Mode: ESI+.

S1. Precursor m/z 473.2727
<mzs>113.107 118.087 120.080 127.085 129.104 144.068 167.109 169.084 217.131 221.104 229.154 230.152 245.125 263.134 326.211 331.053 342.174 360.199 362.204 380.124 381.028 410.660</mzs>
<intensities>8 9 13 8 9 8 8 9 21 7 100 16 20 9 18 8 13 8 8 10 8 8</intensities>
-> C25H37N4O5+; most likely C25H36N4O5 as [M+H]+. No structure assigned. A better scan would help confirm this. Confidence 0.75. Observed at 3.0 min.
Chance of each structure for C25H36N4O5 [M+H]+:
  CCC(C)C(NC(=O)C1CCCN1C(=O)C(Cc1ccccc1)NC(=O)C1CCCN1)C(=O)O (in silico): 14%
  not listed: 86%
Peaks:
  m/z 362.204 C19H28N3O4+ (C6H9NO lost)
  m/z 326.211 C21H28NO2+ (C4H9N3O3 lost)
  m/z 263.134 C9H19N4O5+
  m/z 230.152 C15H20NO+
  m/z 229.154 C11H21N2O3+
  m/z 217.131 C13H17N2O+
  m/z 169.084 C9H13O3+
  m/z 127.085 C6H11N2O+
  m/z 120.080 C8H10N+
  m/z 118.087 C5H12NO2+
  m/z 113.107 C6H13N2+

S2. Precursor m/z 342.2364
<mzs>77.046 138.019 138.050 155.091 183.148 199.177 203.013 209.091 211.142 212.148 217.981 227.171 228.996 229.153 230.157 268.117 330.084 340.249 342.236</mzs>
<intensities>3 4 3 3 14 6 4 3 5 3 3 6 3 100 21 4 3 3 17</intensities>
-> [M+H]+ of C17H31N3O4; a weak lead is diprotin A, CCC(C)C(N)C(=O)N1CCCC1C(=O)NC(C(=O)O)C(C)CC or something close to it. Confidence 0.58. Observed at 2.5 min.
Chance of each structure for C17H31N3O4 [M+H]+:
  diprotin A, CCC(C)C(N)C(=O)N1CCCC1C(=O)NC(C(=O)O)C(C)CC: 42%
  CCC(C)C(N)C(=O)N1CCC(C(=O)NC(C(=O)O)C(C)C)CC1: 7%
  Ile-Pro-Leu, CCC(C)C(N)C(=O)N1CCCC1C(=O)NC(CC(C)C)C(=O)O: 4%
  Leu-Pro-Ile, CCC(C)C(NC(=O)C1CCCN1C(=O)C(N)CC(C)C)C(=O)O: 3%
  not listed: 44%
Peaks:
  m/z 342.236 C17H32N3O4+ (precursor)
  m/z 229.153 C11H21N2O3+ (C6H11NO lost)
  m/z 211.142 C11H19N2O2+ (C6H13NO2 lost)
  m/z 199.177 C11H23N2O+ (C6H9NO3 lost)
  m/z 183.148 C10H19N2O+ (C7H13NO3 lost)

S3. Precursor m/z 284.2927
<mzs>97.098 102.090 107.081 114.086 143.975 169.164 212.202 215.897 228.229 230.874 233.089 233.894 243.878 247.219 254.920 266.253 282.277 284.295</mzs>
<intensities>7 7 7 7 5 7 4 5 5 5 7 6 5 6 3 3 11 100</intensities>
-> Best ion formula, uncertain: C18H38NO+. A better scan would help confirm this. Observed at 7.7 min.

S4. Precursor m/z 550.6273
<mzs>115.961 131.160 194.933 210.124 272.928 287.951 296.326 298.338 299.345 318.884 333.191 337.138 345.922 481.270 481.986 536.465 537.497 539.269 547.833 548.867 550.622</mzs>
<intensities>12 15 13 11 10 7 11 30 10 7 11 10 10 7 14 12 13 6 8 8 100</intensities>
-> Best ion formula, uncertain: C38H80N+. A better scan would help confirm this. Some main peaks are unassigned, so the spectrum may be mixed. Observed at 9.7 min.

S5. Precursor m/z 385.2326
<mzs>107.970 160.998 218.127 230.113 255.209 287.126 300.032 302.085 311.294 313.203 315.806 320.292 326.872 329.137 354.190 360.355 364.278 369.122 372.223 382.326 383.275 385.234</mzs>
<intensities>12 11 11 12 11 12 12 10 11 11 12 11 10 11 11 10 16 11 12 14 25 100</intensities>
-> Best ion formula, uncertain: C22H34NaO4+. This ion alone may not settle the call. Observed at 7.9 min.

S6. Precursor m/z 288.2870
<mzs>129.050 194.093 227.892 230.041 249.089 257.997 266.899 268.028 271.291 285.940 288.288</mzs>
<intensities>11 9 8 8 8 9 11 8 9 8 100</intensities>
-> Best ion formula, uncertain: C17H38NO2+. A better scan would help confirm this. Observed at 4.6 min.

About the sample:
MS platform: maXis
This injection: blank injection
Title: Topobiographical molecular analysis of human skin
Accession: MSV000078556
